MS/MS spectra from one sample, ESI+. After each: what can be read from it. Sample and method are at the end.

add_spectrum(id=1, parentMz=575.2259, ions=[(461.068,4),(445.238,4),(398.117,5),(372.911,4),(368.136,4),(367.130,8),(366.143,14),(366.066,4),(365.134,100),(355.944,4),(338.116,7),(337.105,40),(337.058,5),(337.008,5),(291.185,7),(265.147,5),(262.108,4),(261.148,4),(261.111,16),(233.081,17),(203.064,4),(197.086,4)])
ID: Ion C31H36NaO9+, likely [M+Na]+ of C31H36O9; structure open. This scan alone may not settle the call. Estimated probability 0.72. Observed at 1.0 min.

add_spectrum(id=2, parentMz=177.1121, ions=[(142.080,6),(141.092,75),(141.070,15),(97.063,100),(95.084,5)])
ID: Mass differences fit 2 H2O to 141.092. Fragment formulas: 141.092 C8H13O2+, 97.063 C6H9O+, 95.084 C7H11+. Ion C8H17O4+, likely [M+H]+ of C8H16O4; structure open. Estimated probability 0.88. Observed at 1.0 min.
Chance of each structure for C8H16O4 [M+H]+: 2,3,5,6-tetramethyl-1,4-dioxane-2,5-diol, CC1OC(C)(O)C(C)OC1(C)O, p=26% | 2,4,6-trimethyloxane-3,4,5-triol, CC1OC(C)C(O)C(C)(O)C1O, p=6% | not listed, p=68%

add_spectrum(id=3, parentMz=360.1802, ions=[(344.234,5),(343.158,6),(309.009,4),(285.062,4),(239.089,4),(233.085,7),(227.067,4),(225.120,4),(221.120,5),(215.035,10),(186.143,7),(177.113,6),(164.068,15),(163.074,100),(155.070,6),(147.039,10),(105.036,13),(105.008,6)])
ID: Tentative composition C20H26NO5+. This scan alone may not settle the call. Estimated probability 0.82. Observed at 1.1 min.

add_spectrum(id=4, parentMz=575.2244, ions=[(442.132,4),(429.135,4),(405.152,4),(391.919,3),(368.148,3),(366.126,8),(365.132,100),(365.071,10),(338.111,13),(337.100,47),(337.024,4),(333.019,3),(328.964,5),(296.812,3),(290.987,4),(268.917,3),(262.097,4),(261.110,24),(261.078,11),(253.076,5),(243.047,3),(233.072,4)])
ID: Ion C31H36NaO9+, likely [M+Na]+ of C31H36O9; structure open. This scan alone may not settle the call. Estimated probability 0.73. Observed at 1.1 min.

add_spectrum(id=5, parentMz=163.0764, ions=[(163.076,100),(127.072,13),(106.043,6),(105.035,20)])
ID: Ion C10H11O2+, likely [M+H]+ of C10H10O2; structure open. This scan alone may not settle the call. Estimated probability 0.80. Observed at 0.9 min.
Chance of each structure for C10H10O2 [M+H]+: Benzoylacetone, CC(=O)CC(=O)c1ccccc1, p=31% | 1-(7-methoxycyclohepta-1,3,4,6-tetraen-1-yl)ethanone, COC1=CC=C=CC=C1C(C)=O, p=8% | Allyl benzoate, C=CCOC(=O)c1ccccc1, p=8% | not listed, p=53%

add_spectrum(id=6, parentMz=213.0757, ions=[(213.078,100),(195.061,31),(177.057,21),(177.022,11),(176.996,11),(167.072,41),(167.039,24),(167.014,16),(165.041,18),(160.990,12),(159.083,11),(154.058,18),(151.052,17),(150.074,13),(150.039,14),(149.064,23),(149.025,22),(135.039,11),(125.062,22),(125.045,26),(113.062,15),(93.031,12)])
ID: Mass differences fit CH2O2 to 167.072. Fragment formulas: 167.072 C9H11O3+, 149.025 C8H5O3+, 125.045 C3H9O5+. The ion is C10H13O5+. Some main peaks are unassigned, so the spectrum may be mixed. Observed at 1.3 min.

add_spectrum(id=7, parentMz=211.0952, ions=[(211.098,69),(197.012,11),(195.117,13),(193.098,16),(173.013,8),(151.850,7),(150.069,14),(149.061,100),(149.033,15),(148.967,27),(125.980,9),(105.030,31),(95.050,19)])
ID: The ion is C11H15O4+. This scan alone may not settle the call. Observed at 1.1 min.

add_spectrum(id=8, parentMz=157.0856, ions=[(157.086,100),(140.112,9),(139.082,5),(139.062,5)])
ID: Tentative composition C8H13O3+. This scan alone may not settle the call. Observed at 1.2 min.

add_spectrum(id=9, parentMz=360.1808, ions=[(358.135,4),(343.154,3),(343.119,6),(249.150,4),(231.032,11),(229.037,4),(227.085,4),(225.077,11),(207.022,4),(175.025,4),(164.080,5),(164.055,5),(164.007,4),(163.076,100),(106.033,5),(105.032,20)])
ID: [M+NH4]+ of C20H22O5; best candidate, uncertain: Di(propylene glycol) dibenzoate, CC(COCC(C)OC(=O)c1ccccc1)OC(=O)c1ccccc1. Likely class: Benzene and substituted derivatives. Estimated probability 0.60. Observed at 1.2 min.
Chance of each structure for C20H22O5 [M+NH4]+: Di(propylene glycol) dibenzoate, CC(COCC(C)OC(=O)c1ccccc1)OC(=O)c1ccccc1, p=60% | 2-(2-benzoyloxypropoxy)propyl benzoate, CC(COC(=O)c1ccccc1)OCC(C)OC(=O)c1ccccc1, p=14% | 2-(1-benzoyloxypropan-2-yloxy)propyl benzoate, CC(COC(=O)c1ccccc1)OC(C)COC(=O)c1ccccc1, p=6% | 3-(3-benzoyloxypropoxy)propyl benzoate, O=C(OCCCOCCCOC(=O)c1ccccc1)c1ccccc1, p=4% | not listed, p=16%

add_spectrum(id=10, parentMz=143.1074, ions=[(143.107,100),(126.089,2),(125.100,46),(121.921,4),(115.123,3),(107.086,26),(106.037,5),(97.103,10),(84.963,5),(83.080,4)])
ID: Mass differences fit 2 H2O to 107.086, CH2O2 to 97.103. The ion is C8H15O2+. This scan alone may not settle the call. Observed at 1.4 min.

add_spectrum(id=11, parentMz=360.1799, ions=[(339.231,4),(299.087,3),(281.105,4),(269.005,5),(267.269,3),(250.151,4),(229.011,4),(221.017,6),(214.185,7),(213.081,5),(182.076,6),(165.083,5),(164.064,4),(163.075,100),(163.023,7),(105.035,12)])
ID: Tentative composition C20H26NO5+. This scan alone may not settle the call. Estimated probability 0.82. Observed at 1.1 min.

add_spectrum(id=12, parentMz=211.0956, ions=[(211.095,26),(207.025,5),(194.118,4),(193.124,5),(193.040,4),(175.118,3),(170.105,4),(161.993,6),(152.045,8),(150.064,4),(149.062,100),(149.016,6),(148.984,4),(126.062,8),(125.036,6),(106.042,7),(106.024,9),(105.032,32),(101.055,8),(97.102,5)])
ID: Main product ions: 105.032 C7H5O+, 97.102 C7H13+. Tentative composition C11H15O4+. Some main peaks are unassigned, so the spectrum may be mixed. Observed at 1.0 min.

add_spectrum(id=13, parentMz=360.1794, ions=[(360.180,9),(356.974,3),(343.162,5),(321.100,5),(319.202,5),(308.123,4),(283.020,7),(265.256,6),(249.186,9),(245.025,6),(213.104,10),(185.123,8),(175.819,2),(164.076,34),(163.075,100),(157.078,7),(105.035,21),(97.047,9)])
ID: Likely Di(propylene glycol) dibenzoate, CC(COCC(C)OC(=O)c1ccccc1)OC(=O)c1ccccc1 or a close isomer (C20H22O5, [M+NH4]+). Likely class: Benzene and substituted derivatives. This scan alone may not settle the call. Estimated probability 0.79. Observed at 1.2 min.
Chance of each structure for C20H22O5 [M+NH4]+: Di(propylene glycol) dibenzoate, CC(COCC(C)OC(=O)c1ccccc1)OC(=O)c1ccccc1, p=46% | 2-(2-benzoyloxypropoxy)propyl benzoate, CC(COC(=O)c1ccccc1)OCC(C)OC(=O)c1ccccc1, p=19% | 2-(1-benzoyloxypropan-2-yloxy)propyl benzoate, CC(COC(=O)c1ccccc1)OC(C)COC(=O)c1ccccc1, p=9% | 3-(3-benzoyloxypropoxy)propyl benzoate, O=C(OCCCOCCCOC(=O)c1ccccc1)c1ccccc1, p=8% | not listed, p=18%

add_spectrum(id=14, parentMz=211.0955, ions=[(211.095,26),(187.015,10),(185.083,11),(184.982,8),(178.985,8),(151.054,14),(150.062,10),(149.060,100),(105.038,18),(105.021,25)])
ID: [M+H]+ of C11H14O4; best candidate, uncertain: 2-(2-Hydroxyethoxy)ethyl benzoate, O=C(OCCOCCO)c1ccccc1. Estimated probability 0.60. Observed at 1.2 min.
Chance of each structure for C11H14O4 [M+H]+: 2-(2-Hydroxyethoxy)ethyl benzoate, O=C(OCCOCCO)c1ccccc1, p=60% | not listed, p=40%

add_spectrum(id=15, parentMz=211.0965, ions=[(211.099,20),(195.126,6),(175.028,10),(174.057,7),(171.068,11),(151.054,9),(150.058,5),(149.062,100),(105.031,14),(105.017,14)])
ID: Tentative composition C11H15O4+. Some main peaks are unassigned, so the spectrum may be mixed. Observed at 1.1 min.

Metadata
Source: Homo sapiens
Instrument: maXis
Material: skin swab
Method: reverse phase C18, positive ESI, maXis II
Extract: 80% methanol
Clinical group: deceased
Treatment: decomposition of donor body outdoors
Data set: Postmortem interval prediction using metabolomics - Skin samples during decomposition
